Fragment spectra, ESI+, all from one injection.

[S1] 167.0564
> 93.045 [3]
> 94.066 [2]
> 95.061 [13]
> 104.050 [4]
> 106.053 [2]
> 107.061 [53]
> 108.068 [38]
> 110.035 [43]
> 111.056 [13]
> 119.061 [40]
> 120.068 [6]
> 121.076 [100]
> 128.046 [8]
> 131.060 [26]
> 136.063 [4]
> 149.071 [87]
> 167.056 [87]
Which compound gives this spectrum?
Ion formula C6H7N4O2+; adduct and structure open. This scan alone may not settle the call. Much of the strong signal is not assigned to this ion. Retention time: 6.5 min.

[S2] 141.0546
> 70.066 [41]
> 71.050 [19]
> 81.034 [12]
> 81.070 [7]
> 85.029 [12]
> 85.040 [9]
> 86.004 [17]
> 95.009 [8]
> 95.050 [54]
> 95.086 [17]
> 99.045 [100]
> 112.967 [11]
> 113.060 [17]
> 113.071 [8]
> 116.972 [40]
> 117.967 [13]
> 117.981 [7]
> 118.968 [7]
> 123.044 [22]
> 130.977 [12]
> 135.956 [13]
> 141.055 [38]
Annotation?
Mass differences fit H2O to 123.044, CO to 113.060, C2H2O to 99.045, CH2O2 to 95.050. By mass alone: 123.044 C7H7O2+, 113.060 C6H9O2+, 99.045 C5H7O2+, 95.050 C6H7O+, 85.040 C3H5N2O+, 85.029 C4H5O2+, 81.070 C6H9+, 81.034 C5H5O+, 71.050 C4H7O+. Retention time: 6.6 min.

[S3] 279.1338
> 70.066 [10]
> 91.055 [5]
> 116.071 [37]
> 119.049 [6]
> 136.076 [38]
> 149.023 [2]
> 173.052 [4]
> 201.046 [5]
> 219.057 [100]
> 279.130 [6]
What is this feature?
Tentative composition C14H19N2O4+. Retention time: 6.6 min.

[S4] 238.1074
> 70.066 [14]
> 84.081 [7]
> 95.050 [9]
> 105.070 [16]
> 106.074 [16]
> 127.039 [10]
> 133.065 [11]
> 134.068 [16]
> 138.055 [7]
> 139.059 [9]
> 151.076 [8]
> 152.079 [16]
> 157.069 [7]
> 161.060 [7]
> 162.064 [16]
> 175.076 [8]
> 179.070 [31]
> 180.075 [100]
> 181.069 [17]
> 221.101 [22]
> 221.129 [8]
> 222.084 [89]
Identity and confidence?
Tentative composition C12H16NO4+. This ion alone may not settle the call. Much of the strong signal is not assigned to this ion. Retention time: 6.6 min.

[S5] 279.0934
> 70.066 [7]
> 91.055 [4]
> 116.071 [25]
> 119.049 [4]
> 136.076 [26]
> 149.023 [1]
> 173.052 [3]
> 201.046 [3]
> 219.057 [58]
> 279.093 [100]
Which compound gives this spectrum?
Tentative formulas, best first: C14H13F2N2O2+, score 0.18. By mass alone: 136.076 C8H10NO+, 70.066 C4H8N+. Possible markers: 136.076 (tyrosine immonium). Retention time: 6.6 min.

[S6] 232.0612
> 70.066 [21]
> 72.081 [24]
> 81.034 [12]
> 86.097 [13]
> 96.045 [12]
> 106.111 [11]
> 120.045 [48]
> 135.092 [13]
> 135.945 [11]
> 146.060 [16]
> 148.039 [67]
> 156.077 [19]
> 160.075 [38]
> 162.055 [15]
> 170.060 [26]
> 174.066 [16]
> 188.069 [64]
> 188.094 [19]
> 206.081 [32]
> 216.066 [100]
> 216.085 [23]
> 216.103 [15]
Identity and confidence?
Tentative composition C7H15NNaO4S+. This scan alone may not settle the call. Retention time: 6.7 min.

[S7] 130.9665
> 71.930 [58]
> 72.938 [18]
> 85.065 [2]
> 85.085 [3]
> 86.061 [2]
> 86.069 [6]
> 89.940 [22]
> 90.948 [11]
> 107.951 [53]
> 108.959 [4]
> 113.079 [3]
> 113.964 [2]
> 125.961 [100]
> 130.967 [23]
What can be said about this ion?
Likely inorganic or metal-containing ion. Confidence 0.80. Retention time: 6.7 min.

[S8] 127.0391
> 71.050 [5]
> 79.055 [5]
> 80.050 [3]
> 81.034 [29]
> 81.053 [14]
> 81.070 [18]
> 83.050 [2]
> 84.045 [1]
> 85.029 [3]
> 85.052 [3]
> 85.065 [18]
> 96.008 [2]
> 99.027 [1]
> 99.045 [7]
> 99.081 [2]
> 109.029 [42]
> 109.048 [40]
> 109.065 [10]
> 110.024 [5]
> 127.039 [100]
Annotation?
Ion formula C6H7O3+; adduct and structure open. Retention time: 6.7 min.

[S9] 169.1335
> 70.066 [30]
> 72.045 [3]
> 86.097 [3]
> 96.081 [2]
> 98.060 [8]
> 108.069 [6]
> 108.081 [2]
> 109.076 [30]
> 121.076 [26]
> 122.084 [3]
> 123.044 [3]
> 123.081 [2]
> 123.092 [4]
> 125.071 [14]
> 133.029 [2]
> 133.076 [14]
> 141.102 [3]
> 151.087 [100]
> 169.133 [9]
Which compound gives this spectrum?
Tentative composition C9H17N2O+. Retention time: 6.7 min.

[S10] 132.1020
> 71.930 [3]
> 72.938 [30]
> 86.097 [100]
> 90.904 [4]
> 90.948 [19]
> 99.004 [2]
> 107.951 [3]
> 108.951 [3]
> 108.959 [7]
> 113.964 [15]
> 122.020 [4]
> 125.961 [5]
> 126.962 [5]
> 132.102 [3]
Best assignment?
[M+H]+ of C6H13NO2; a weak lead is Leucine, CC(C)CC(N)C(=O)O or something close to it. Likely class: Carboxylic acids and derivatives. Confidence 0.68. Retention time: 6.9 min.
Peaks: 86.097 C5H12N+ loss of CH2O2 | 132.102 precursor
Possible structures for C6H13NO2 [M+H]+ (probability): 0.68 Leucine, CC(C)CC(N)C(=O)O | 0.06 Isoleucine, CCC(C)C(N)C(=O)O | 0.26 not listed

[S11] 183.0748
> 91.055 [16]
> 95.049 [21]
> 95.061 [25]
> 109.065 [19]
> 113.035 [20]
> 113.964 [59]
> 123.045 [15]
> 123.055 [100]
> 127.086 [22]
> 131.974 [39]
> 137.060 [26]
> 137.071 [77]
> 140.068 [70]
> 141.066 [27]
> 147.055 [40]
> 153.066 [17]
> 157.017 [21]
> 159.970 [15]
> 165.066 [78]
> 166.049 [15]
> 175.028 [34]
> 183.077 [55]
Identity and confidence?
C8H11N2O3+; most likely C8H10N2O3 as [M+H]+. No structure assigned. Confidence 0.83. Retention time: 6.9 min.
Peaks: 91.055 C7H7+ loss of CH4N2O3 | 95.049 C6H7O+ loss of C2H4N2O2 | 95.061 C5H7N2+ loss of C3H4O3 | 109.065 C7H9O+ loss of CH2N2O2 | 113.035 C4H5N2O2+ loss of C4H6O | 123.045 C7H7O2+ loss of CH4N2O | 123.055 C6H7N2O+ loss of C2H4O2 | 127.086 C6H11N2O+ loss of C2O2 | 137.071 C7H9N2O+ loss of CH2O2 | 141.066 C6H9N2O2+ loss of C2H2O | 147.055 C8H7N2O+ loss of 2 H2O | 153.066 C7H9N2O2+ loss of CH2O | 165.066 C8H9N2O2+ loss of H2O | 166.049 C8H8NO3+ loss of NH3 | 183.077 precursor

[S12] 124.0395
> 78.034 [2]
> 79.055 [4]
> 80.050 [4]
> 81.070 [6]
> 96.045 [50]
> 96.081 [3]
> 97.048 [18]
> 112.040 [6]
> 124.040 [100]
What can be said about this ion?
Ion formula C6H6NO2+; adduct and structure open. This scan alone may not settle the call. Confidence 0.93. Retention time: 7.0 min.
Peaks: 80.050 C5H6N+ loss of CO2 | 96.045 C5H6NO+ loss of CO | 124.040 precursor

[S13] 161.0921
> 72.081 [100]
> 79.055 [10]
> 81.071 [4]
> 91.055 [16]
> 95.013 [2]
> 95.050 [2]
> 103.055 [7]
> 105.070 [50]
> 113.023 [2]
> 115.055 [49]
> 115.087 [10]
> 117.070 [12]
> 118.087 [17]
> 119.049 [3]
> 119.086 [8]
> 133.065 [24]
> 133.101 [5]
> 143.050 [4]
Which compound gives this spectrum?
Tentatively N-carbamoyl-valine, CC(C)C(NC(N)=O)C(=O)O (C6H12N2O3, [M+H]+). Retention time: 7.0 min.

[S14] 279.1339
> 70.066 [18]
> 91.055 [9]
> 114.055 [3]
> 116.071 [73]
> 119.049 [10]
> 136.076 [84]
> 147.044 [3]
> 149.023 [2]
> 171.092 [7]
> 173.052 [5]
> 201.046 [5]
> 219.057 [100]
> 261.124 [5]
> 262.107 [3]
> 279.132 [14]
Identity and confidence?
[M+H]+ of C14H18N2O4; a weak lead is tyrosyl-proline, NC(Cc1ccc(O)cc1)C(=O)N1CCCC1C(=O)O or something close to it. Likely class: Carboxylic acids and derivatives. Confidence 0.70. Retention time: 7.0 min.
Peaks: 70.066 C4H8N+ | 91.055 C7H7+ | 116.071 C5H10NO2+ | 119.049 C8H7O+ | 136.076 C8H10NO+ | 171.092 C11H11N2+ | 261.124 C14H17N2O3+ loss of H2O | 279.132 precursor
Possible structures for C14H18N2O4 [M+H]+ (probability): 0.70 tyrosyl-proline, NC(Cc1ccc(O)cc1)C(=O)N1CCCC1C(=O)O | 0.30 not listed

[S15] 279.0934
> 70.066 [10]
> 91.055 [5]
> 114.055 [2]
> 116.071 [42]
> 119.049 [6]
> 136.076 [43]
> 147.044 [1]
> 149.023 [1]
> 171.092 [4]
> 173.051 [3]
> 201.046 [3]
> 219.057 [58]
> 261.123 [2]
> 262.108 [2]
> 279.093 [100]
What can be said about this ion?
Tentative formulas, best first: C14H13F2N2O2+, score 0.18. By mass alone: 136.076 C8H10NO+, 116.071 C5H10NO2+, 70.066 C4H8N+. Possible markers: 136.076 (tyrosine immonium), 70.066 (proline immonium). Retention time: 7.0 min.

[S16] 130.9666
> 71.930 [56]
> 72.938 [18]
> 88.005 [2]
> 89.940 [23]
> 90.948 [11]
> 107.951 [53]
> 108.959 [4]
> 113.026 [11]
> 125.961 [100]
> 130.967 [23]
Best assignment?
Likely inorganic or metal-containing ion. Confidence 0.80. Retention time: 7.1 min.

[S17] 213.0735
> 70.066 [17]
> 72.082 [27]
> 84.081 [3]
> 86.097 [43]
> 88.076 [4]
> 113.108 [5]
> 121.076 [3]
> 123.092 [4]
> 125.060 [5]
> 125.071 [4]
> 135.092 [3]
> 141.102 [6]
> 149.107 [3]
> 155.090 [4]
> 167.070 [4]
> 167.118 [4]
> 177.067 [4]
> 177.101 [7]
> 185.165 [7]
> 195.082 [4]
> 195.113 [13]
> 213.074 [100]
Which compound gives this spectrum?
By mass alone: 121.076 C7H9N2+. Retention time: 7.2 min.

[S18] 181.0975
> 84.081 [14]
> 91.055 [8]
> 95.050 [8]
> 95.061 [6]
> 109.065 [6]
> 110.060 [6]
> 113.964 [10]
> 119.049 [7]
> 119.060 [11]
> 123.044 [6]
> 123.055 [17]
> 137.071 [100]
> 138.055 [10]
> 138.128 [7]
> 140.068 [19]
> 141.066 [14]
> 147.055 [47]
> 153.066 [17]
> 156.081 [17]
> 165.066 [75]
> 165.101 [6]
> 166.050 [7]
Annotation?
Tentative composition C9H13N2O2+. This scan alone may not settle the call. Confidence 0.72. Retention time: 7.3 min.
Peaks: 84.081 C5H10N+ loss of C4H3NO2 | 91.055 C7H7+ loss of C2H6N2O2 | 95.050 C6H7O+ loss of C3H6N2O | 95.061 C5H7N2+ loss of C4H6O2 | 109.065 C7H9O+ loss of C2H4N2O | 110.060 C6H8NO+ loss of C3H5NO | 119.049 C8H7O+ loss of CH6N2O | 119.060 C7H7N2+ loss of C2H6O2 | 123.044 C7H7O2+ loss of C2H6N2 | 123.055 C6H7N2O+ loss of C3H6O | 137.071 C7H9N2O+ loss of C2H4O | 138.055 C7H8NO2+ loss of C2H5N | 141.066 C6H9N2O2+ loss of C3H4 | 147.055 C8H7N2O+ loss of CH6O | 153.066 C7H9N2O2+ loss of C2H4 | 165.066 C8H9N2O2+ loss of CH4

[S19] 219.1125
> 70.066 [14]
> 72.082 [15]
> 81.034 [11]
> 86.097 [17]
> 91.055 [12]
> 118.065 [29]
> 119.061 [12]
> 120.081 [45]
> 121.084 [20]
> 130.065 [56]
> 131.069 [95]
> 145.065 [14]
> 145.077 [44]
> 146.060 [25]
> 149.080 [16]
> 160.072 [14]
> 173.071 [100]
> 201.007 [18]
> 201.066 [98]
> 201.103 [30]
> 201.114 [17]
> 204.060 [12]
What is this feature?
Mass differences fit H2O to 201.103, C2H6O to 173.071. By mass alone: 145.077 C9H9N2+, 130.065 C9H8N+, 120.081 C8H10N+, 119.061 C7H7N2+, 118.065 C8H8N+, 91.055 C7H7+, 86.097 C5H12N+, 81.034 C5H5O+. Possible markers: 130.065 (indole methylene), 120.081 (phenylalanine immonium), 86.097 (leucine or isoleucine immonium). Retention time: 7.3 min.

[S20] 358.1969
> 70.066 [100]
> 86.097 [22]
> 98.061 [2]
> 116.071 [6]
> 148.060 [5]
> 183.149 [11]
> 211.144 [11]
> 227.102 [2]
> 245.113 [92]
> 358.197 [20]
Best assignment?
[M+H]+ of C16H27N3O6; a weak lead is Ile-Pro-Glu, CCC(C)C(N)C(=O)N1CCCC1C(=O)NC(CCC(=O)O)C(=O)O or something close to it. Confidence 0.53. Retention time: 7.4 min.
Peaks: 70.066 C4H8N+ | 86.097 C5H12N+ | 116.071 C5H10NO2+ | 148.060 C5H10NO4+ | 183.149 C10H19N2O+ | 211.144 C11H19N2O2+ | 245.113 C10H17N2O5+ | 358.197 precursor
Possible structures for C16H27N3O6 [M+H]+ (probability): 0.13 Ile-Pro-Glu, CCC(C)C(N)C(=O)N1CCCC1C(=O)NC(CCC(=O)O)C(=O)O | 0.10 Leu-Pro-Glu, CC(C)CC(N)C(=O)N1CCCC1C(=O)NC(CCC(=O)O)C(=O)O | 0.77 not listed

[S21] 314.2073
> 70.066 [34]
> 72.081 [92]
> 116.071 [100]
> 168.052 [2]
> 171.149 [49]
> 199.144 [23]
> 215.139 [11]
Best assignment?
[M+H]+ of C15H27N3O4; a weak lead is Val-Val-Pro, CC(C)C(N)C(=O)NC(C(=O)N1CCCC1C(=O)O)C(C)C or something close to it. Likely class: Carboxylic acids and derivatives. Confidence 0.61. Retention time: 7.4 min.
Peaks: 70.066 C4H8N+ | 72.081 C4H10N+ | 116.071 C5H10NO2+ | 171.149 C9H19N2O+ | 199.144 C10H19N2O2+ | 215.139 C10H19N2O3+ loss of C5H9NO
Possible structures for C15H27N3O4 [M+H]+ (probability): 0.61 Val-Val-Pro, CC(C)C(N)C(=O)NC(C(=O)N1CCCC1C(=O)O)C(C)C | 0.39 not listed

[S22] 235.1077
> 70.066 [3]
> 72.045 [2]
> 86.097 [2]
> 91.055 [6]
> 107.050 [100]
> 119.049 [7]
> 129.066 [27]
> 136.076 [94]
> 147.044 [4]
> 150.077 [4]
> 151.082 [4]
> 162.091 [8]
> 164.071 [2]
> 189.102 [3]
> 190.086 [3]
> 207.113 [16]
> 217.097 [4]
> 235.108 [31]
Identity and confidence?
[M+H]+ of C12H14N2O3; a weak lead is cyclo(L-Tyr-Ala), CC1NC(=O)C(Cc2ccc(O)cc2)NC1=O or something close to it. Likely class: Carboxylic acids and derivatives. Confidence 0.68. Retention time: 7.4 min.
Peaks: 91.055 C7H7+ | 107.050 C7H7O+ | 119.049 C8H7O+ | 129.066 C5H9N2O2+ | 136.076 C8H10NO+ loss of C4H5NO2 | 162.091 C10H12NO+ loss of C2H3NO2 | 207.113 C11H15N2O2+ loss of CO | 217.097 C12H13N2O2+ loss of H2O | 235.108 precursor
Possible structures for C12H14N2O3 [M+H]+ (probability): 0.68 cyclo(L-Tyr-Ala), CC1NC(=O)C(Cc2ccc(O)cc2)NC1=O | 0.03 CC(O)C1=NC(Cc2ccc(O)cc2)C(=O)N1 (in silico) | 0.29 not listed

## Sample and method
Study organism: Streptomyces
Mass spectrometer: Q Exactive
Genotype: wild type
Extract: methanol
Medium: MYM
Project: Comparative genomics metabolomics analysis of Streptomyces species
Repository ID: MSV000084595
